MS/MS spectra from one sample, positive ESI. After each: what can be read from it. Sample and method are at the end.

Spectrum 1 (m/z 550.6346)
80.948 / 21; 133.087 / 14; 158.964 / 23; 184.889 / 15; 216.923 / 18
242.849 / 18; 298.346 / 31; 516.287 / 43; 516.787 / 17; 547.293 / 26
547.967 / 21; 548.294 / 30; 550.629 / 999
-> Reads as inorganic or metal-containing ion. This scan alone may not settle the call. Confidence 0.51. Observed at 728 s.

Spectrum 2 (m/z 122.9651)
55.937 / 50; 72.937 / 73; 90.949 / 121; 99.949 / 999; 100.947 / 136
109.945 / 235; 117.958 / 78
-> Reads as inorganic or metal-containing ion. Confidence 0.80. Observed at 741 s.

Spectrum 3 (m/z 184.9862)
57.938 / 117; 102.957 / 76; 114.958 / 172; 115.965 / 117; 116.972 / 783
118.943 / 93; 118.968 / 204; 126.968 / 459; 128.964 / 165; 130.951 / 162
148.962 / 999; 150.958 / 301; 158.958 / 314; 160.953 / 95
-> Reads as inorganic or metal-containing ion. Confidence 0.80. Observed at 733 s.

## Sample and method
Instrument: impact
Run type: blank
